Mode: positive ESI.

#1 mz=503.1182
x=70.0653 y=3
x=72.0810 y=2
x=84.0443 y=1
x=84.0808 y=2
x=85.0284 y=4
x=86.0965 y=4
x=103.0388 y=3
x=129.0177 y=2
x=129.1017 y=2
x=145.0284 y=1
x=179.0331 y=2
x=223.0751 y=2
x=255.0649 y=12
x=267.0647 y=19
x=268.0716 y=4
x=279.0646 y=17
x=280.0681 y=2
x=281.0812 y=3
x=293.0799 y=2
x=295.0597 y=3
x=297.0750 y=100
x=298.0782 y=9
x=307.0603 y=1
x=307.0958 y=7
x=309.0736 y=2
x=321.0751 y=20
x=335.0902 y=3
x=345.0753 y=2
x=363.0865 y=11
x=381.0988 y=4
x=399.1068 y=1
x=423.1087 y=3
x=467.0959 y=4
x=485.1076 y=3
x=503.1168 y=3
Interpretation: Tentatively O=C(O)CC(=O)OCC1OC(c2c(O)ccc3c(=O)c(-c4ccc(O)cc4)coc23)C(O)C(O)C1O (C24H22O12, [M+H]+). Retention 2.5 min.
Peak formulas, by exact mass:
255.0649 C15H11O4+
267.0647 C16H11O4+
279.0646 C17H11O4+
297.0750 C17H13O5+
307.0958 C19H15O4+
321.0751 C19H13O5+
363.0865 C21H15O6+
503.1168 C24H23O12+ (precursor)
Chance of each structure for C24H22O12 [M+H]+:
O=C(O)CC(=O)OCC1OC(c2c(O)ccc3c(=O)c(-c4ccc(O)cc4)coc23)C(O)C(O)C1O: 53%
something else: 47%

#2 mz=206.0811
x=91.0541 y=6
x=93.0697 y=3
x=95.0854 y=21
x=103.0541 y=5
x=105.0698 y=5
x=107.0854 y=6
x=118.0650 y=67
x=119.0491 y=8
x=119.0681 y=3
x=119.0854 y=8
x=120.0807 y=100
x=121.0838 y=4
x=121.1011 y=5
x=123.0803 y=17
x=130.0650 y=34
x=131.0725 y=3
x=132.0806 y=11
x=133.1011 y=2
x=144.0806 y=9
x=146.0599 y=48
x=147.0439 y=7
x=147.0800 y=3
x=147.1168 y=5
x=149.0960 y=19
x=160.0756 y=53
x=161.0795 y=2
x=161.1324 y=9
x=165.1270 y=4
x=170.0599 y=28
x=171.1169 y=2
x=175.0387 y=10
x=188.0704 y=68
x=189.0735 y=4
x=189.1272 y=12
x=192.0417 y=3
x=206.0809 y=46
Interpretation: Likely Indolelactic acid, O=C(O)C(O)Cc1c[nH]c2ccccc12 (C11H11NO3, [M+H]+). Likely class: Indoles and derivatives. Retention 2.5 min.
Peak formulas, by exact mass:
91.0541 C7H7+
103.0541 C8H7+
105.0698 C8H9+
107.0854 C8H11+
118.0650 C8H8N+
119.0491 C8H7O+
119.0854 C9H11+
120.0807 C8H10N+
123.0803 C8H11O+
130.0650 C9H8N+ indolylmethyl (quinolinium)
132.0806 C9H10N+
144.0806 C10H10N+
146.0599 C9H8NO+
147.0439 C9H7O2+
160.0756 C10H10NO+
170.0599 C11H8NO+
175.0387 C10H7O3+
188.0704 C11H10NO2+
206.0809 C11H12NO3+ (precursor)
Chance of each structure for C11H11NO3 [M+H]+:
Indolelactic acid, O=C(O)C(O)Cc1c[nH]c2ccccc12: 86%
something else: 14%

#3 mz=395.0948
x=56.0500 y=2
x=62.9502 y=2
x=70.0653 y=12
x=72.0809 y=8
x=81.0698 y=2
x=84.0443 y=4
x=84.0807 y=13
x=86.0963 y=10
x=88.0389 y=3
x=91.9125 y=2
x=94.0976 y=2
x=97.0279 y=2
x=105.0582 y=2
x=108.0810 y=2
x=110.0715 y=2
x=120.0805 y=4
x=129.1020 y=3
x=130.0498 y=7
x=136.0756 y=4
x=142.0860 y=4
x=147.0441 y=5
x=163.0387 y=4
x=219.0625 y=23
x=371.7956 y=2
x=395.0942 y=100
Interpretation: Precursor loses C6H8O6 to 219.0625. Low-mass fragments fit 142.0860 C7H12NO2+, 136.0756 C8H10NO+, 130.0498 C5H8NO3+, 129.1020 C6H13N2O+, 120.0805 C8H10N+, 110.0715 C5H8N3+, 108.0810 C7H10N+, 88.0389 C3H6NO2+, 86.0963 C5H12N+, 84.0807 C5H10N+, 84.0443 C4H6NO+, 81.0698 C6H9+, 72.0809 C4H10N+, 70.0653 C4H8N+, 56.0500 C3H6N+. Often a marker: 136.0756 (tyrosine immonium), 120.0805 (phenylalanine immonium), 86.0963 (leucine or isoleucine immonium); isomers are possible. Retention 2.5 min.

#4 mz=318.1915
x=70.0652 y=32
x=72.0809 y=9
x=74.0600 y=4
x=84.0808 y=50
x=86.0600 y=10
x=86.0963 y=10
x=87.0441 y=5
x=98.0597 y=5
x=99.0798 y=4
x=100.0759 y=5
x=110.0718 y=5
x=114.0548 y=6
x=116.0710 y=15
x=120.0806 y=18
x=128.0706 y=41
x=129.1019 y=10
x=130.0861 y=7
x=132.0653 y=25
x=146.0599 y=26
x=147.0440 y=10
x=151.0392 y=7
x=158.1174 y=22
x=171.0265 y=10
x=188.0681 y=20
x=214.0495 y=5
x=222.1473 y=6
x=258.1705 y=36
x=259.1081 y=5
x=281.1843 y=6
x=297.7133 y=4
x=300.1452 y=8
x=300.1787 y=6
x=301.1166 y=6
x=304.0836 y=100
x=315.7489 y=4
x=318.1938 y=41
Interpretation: Precursor loses C2H4O2 to 258.1705. Low-mass fragments fit 158.1174 C8H16NO2+, 132.0653 C5H10NO3+, 130.0861 C6H12NO2+, 129.1019 C6H13N2O+, 128.0706 C6H10NO2+, 116.0710 C5H10NO2+, 114.0548 C5H8NO2+, 86.0963 C5H12N+, 86.0600 C4H8NO+, 84.0808 C5H10N+, 72.0809 C4H10N+, 70.0652 C4H8N+. Often a marker: 84.0808 (lysine or pipecolate immonium), 70.0652 (proline immonium); isomers are possible. Retention 2.6 min.

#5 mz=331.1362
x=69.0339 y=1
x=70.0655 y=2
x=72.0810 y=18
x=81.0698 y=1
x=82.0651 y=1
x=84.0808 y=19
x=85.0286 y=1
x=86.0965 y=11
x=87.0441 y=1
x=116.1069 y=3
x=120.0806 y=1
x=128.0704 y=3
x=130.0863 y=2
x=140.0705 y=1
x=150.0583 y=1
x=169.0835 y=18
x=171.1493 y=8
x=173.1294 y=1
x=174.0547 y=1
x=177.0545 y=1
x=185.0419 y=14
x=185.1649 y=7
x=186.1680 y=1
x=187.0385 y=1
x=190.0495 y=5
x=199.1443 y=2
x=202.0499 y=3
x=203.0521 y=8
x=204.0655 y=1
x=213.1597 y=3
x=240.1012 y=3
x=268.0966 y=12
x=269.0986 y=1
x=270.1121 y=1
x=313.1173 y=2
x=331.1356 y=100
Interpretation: Precursor loses C6H10O5 to 169.0835. Low-mass fragments fit 130.0863 C6H12NO2+, 128.0704 C6H10NO2+, 116.1069 C6H14NO+, 86.0965 C5H12N+, 84.0808 C5H10N+, 72.0810 C4H10N+, 70.0655 C4H8N+. Often a marker: 86.0965 (leucine or isoleucine immonium), 84.0808 (lysine or pipecolate immonium); isomers are possible. Retention 2.6 min.

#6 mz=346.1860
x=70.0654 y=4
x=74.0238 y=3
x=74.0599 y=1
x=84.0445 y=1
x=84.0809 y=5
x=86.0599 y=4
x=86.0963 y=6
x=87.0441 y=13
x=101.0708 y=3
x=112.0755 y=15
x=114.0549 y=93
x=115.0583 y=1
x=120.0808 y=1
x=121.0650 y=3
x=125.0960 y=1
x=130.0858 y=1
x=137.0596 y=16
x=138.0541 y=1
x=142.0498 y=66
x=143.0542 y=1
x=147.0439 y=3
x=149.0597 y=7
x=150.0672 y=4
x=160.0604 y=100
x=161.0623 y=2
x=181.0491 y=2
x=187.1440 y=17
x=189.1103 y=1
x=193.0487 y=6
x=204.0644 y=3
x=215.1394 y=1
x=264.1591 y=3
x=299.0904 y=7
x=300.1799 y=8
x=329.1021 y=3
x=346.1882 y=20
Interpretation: Low-mass fragments fit 160.0604 C6H10NO4+, 142.0498 C6H8NO3+, 114.0549 C5H8NO2+, 112.0755 C6H10NO+, 87.0441 C4H7O2+, 86.0963 C5H12N+, 84.0809 C5H10N+. Retention 2.6 min.

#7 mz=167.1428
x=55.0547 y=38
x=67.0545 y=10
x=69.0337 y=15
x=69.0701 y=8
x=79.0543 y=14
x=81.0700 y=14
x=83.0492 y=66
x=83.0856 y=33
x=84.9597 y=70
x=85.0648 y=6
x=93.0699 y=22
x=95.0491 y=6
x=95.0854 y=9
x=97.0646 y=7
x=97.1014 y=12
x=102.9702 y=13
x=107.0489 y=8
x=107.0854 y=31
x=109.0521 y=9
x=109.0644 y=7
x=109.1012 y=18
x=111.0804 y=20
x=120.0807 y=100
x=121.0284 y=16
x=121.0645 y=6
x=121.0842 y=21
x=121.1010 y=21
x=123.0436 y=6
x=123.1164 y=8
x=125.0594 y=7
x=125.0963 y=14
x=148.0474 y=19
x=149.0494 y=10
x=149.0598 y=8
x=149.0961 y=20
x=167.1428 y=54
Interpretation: Precursor loses C3H6 to 125.0963, C2H6O to 121.1010, C4H8 to 111.0804. Low-mass fragments fit 125.0963 C8H13O+, 123.1164 C9H15+, 121.1010 C9H13+, 111.0804 C7H11O+, 109.1012 C8H13+, 107.0854 C8H11+, 97.1014 C7H13+, 97.0646 C6H9O+, 95.0854 C7H11+, 95.0491 C6H7O+, 93.0699 C7H9+, 85.0648 C5H9O+, 83.0856 C6H11+, 83.0492 C5H7O+, 81.0700 C6H9+, 79.0543 C6H7+, 69.0701 C5H9+, 69.0337 C4H5O+, 67.0545 C5H7+, 55.0547 C4H7+. Retention 2.6 min.

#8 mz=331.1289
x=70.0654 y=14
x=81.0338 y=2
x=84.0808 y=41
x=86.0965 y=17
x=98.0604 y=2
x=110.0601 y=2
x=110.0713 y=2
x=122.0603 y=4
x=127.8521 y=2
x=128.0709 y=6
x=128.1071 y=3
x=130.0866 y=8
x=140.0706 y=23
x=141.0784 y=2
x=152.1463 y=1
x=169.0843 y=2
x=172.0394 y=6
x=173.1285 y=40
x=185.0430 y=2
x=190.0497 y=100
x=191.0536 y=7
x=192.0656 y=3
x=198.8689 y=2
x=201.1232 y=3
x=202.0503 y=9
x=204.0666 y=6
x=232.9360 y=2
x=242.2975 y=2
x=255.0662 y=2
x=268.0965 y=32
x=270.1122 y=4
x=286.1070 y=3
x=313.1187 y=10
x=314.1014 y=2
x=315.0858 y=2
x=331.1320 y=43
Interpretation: Best ion formula, uncertain: C17H19N2O5+. This ion alone may not settle the call. Retention 2.6 min.
Peak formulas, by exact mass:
70.0654 C4H8N+
84.0808 C5H10N+
86.0965 C5H12N+
128.0709 C6H10NO2+
130.0866 C6H12NO2+
140.0706 C7H10NO2+
172.0394 C10H6NO2+
190.0497 C10H8NO3+
202.0503 C11H8NO3+
268.0965 C16H14NO3+
313.1187 C17H17N2O4+
331.1320 C17H19N2O5+ (precursor)

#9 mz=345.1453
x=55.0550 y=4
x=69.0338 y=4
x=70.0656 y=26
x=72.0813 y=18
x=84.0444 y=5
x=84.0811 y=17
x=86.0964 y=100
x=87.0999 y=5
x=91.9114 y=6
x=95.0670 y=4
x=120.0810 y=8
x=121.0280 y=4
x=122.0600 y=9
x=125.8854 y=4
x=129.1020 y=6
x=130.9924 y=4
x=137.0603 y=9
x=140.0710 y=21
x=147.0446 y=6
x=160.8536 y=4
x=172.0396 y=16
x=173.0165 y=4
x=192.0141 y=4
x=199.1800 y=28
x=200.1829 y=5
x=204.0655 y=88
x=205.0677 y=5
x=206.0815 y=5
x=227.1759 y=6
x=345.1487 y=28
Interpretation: Best ion formula, uncertain: C18H21N2O5+. This spectrum alone may not be enough to confirm it. Retention 2.7 min.
Peak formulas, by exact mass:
55.0550 C4H7+
70.0656 C4H8N+
72.0813 C4H10N+
84.0444 C4H6NO+
84.0811 C5H10N+
86.0964 C5H12N+
120.0810 C8H10N+
121.0280 C7H5O2+
122.0600 C7H8NO+
129.1020 C6H13N2O+
137.0603 C8H9O2+
140.0710 C7H10NO2+
147.0446 C9H7O2+
172.0396 C10H6NO2+
204.0655 C11H10NO3+
206.0815 C11H12NO3+
Chance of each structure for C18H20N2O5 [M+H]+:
Tyr-Tyr, NC(Cc1ccc(O)cc1)C(=O)NC(Cc1ccc(O)cc1)C(=O)O: 46%
something else: 54%

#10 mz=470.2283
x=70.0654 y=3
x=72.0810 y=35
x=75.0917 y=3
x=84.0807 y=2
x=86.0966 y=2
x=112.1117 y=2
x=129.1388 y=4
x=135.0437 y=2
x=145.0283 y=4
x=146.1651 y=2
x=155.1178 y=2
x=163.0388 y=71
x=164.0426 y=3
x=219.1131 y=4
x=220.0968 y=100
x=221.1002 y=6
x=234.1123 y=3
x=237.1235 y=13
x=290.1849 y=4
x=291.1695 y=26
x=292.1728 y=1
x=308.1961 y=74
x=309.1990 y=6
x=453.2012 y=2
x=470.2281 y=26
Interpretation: [M+H]+ of C25H31N3O6; a weak lead is NCCCN(CCCCNC(=O)C=Cc1ccc(O)c(O)c1)C(=O)C=Cc1ccc(O)c(O)c1 or something close to it. Retention 2.7 min.
Peak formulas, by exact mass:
72.0810 C4H10N+
163.0388 C9H7O3+
219.1131 C12H15N2O2+
220.0968 C12H14NO3+
237.1235 C12H17N2O3+
290.1849 C16H24N3O2+
291.1695 C16H23N2O3+
308.1961 C16H26N3O3+
470.2281 C25H32N3O6+ (precursor)
Chance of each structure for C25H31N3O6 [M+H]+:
Di-caffeoyl-spermidine, O=C(C=Cc1ccc(O)c(O)c1)NCCCCNCCCNC(=O)C=Cc1ccc(O)c(O)c1: 30%
NCCCCN(CCCNC(=O)C=Cc1ccc(O)c(O)c1)C(=O)C=Cc1ccc(O)c(O)c1: 11%
NCCCN(CCCCNC(=O)C=Cc1ccc(O)c(O)c1)C(=O)C=Cc1ccc(O)c(O)c1: 6%
something else: 53%

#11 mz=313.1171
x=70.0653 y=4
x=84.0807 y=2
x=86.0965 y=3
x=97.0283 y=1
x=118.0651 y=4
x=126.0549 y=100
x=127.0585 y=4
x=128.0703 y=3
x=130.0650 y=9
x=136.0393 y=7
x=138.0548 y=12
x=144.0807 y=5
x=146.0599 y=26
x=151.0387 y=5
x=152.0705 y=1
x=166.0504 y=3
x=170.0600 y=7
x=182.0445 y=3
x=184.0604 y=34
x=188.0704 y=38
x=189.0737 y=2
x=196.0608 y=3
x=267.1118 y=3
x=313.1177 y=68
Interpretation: Tentatively Calipyridone C, Cc1cc(O)cc(=O)n1C(Cc1c[nH]c2ccccc12)C(=O)O (C17H16N2O4, [M+H]+). Retention 2.7 min.
Peak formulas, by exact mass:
70.0653 C4H8N+
126.0549 C6H8NO2+
130.0650 C9H8N+
136.0393 C7H6NO2+
138.0548 C7H8NO2+
144.0807 C10H10N+
146.0599 C9H8NO+
151.0387 C8H7O3+
170.0600 C11H8NO+
184.0604 C8H10NO4+
188.0704 C11H10NO2+
313.1177 C17H17N2O4+ (precursor)
Chance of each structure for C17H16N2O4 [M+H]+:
Calipyridone C, Cc1cc(O)cc(=O)n1C(Cc1c[nH]c2ccccc12)C(=O)O: 51%
2-(2,6-dihydroxyanilino)-3-(1H-indol-3-yl)propanoic acid, O=C(O)C(Cc1c[nH]c2ccccc12)Nc1c(O)cccc1O: 3%
something else: 46%

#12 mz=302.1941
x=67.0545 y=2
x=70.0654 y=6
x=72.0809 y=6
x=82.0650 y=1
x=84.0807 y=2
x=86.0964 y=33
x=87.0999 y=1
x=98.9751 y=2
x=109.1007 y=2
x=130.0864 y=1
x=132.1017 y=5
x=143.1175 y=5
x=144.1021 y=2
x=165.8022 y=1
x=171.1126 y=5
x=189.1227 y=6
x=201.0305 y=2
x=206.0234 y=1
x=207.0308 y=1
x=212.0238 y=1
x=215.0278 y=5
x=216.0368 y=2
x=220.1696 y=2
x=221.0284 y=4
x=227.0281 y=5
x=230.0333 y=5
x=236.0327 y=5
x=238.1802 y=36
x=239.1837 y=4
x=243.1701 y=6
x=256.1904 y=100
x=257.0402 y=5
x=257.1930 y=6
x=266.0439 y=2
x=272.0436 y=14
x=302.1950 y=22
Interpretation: Low-mass fragments fit 86.0964 C5H12N+, 72.0809 C4H10N+, 70.0654 C4H8N+. Often a marker: 86.0964 (leucine or isoleucine immonium); isomers are possible. Retention 2.8 min.

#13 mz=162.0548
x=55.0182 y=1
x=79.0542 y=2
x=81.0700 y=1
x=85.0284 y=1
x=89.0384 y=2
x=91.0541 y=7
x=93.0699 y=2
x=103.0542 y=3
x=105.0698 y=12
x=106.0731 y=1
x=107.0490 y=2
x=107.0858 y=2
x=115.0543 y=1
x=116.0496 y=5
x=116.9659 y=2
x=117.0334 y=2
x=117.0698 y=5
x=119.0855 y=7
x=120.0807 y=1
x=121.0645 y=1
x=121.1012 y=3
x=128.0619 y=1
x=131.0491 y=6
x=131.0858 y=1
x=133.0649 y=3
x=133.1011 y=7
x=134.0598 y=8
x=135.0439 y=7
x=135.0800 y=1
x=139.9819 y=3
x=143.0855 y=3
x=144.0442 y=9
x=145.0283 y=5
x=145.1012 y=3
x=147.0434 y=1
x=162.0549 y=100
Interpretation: Best ion formula, uncertain: C9H8NO2+. Retention 2.8 min.

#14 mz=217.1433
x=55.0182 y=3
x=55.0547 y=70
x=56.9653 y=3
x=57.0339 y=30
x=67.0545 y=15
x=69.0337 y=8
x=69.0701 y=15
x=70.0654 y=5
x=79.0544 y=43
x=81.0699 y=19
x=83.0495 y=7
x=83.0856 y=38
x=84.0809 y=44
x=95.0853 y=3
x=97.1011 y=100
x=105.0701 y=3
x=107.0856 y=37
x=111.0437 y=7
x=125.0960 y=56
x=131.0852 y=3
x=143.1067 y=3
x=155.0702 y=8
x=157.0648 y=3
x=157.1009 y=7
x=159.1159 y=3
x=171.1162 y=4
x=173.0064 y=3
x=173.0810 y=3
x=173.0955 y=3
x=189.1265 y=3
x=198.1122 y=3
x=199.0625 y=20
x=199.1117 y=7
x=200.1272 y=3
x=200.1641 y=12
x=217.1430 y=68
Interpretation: Low-mass fragments fit 125.0960 C8H13O+, 97.1011 C7H13+, 84.0809 C5H10N+, 83.0856 C6H11+, 83.0495 C5H7O+, 81.0699 C6H9+, 69.0701 C5H9+, 69.0337 C4H5O+, 67.0545 C5H7+, 57.0339 C3H5O+, 55.0547 C4H7+. Often a marker: 84.0809 (lysine or pipecolate immonium); isomers are possible. Retention 2.8 min.

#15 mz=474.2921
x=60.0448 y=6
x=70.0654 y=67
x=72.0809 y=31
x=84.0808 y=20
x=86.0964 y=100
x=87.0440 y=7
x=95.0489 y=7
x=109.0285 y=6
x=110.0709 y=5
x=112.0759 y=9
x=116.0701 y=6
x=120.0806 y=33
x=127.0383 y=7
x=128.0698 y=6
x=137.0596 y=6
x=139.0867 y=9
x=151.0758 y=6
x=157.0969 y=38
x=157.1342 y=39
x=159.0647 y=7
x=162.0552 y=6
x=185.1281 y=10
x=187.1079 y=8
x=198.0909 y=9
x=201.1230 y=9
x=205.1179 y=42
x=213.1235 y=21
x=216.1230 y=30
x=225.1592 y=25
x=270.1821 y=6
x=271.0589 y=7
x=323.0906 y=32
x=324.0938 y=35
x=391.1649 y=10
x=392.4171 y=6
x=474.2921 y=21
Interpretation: Best ion formula, uncertain: C21H40N5O7+. Retention 2.8 min.
Peak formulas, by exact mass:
60.0448 C2H6NO+
70.0654 C4H8N+
72.0809 C4H10N+
84.0808 C5H10N+
86.0964 C5H12N+
87.0440 C4H7O2+
95.0489 C6H7O+
109.0285 C6H5O2+
110.0709 C5H8N3+
112.0759 C6H10NO+
116.0701 C5H10NO2+
120.0806 C8H10N+
127.0383 C6H7O3+
128.0698 C6H10NO2+
137.0596 C8H9O2+
139.0867 C7H11N2O+
151.0758 C9H11O2+
157.0969 C7H13N2O2+
157.1342 C8H17N2O+
159.0647 C7H11O4+
162.0552 C9H8NO2+
185.1281 C9H17N2O2+
187.1079 C8H15N2O3+
198.0909 C13H12NO+
201.1230 C9H17N2O3+
205.1179 C8H17N2O4+
213.1235 C10H17N2O3+
216.1230 C10H18NO4+
225.1592 C12H21N2O2+
474.2921 C21H40N5O7+ (precursor)

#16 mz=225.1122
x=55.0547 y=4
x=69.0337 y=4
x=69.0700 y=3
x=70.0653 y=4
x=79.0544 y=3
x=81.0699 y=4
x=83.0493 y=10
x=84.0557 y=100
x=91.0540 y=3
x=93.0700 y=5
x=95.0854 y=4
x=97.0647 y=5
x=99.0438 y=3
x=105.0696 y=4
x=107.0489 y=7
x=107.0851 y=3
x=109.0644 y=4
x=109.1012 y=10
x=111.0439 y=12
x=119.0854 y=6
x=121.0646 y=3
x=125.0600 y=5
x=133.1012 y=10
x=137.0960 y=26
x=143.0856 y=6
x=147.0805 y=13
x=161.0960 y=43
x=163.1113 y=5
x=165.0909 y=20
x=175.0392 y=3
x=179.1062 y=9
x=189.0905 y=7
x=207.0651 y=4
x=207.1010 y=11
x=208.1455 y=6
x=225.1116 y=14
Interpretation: Ion C12H17O4+, likely [M+H]+ of C12H16O4; structure open. Retention 2.8 min.
Peak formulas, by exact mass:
81.0699 C6H9+
83.0493 C5H7O+
93.0700 C7H9+
95.0854 C7H11+
97.0647 C6H9O+
105.0696 C8H9+
107.0489 C7H7O+
109.1012 C8H13+
111.0439 C6H7O2+
119.0854 C9H11+
125.0600 C7H9O2+
133.1012 C10H13+
137.0960 C9H13O+
143.0856 C11H11+
147.0805 C10H11O+
161.0960 C11H13O+
163.1113 C11H15O+
165.0909 C10H13O2+
179.1062 C11H15O2+
189.0905 C12H13O2+
207.1010 C12H15O3+
225.1116 C12H17O4+ (precursor)

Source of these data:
Source given for the study: C57BL/6N
Mass spectrometer: Q Exactive
Study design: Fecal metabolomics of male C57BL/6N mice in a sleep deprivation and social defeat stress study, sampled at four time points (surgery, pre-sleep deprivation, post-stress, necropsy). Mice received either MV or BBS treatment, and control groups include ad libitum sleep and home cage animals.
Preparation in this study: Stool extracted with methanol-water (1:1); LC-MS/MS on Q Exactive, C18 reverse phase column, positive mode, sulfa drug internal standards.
Latitude and longitude as deposited: 42.06 N, 87.67 W
Method: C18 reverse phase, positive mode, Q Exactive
Time: post stress
Material: control food
Extract: methanol-water (1:1)
Study: ONR Primary - Stool
Keywords: sleep, GNPS, ONR, Stool, Metabolomics
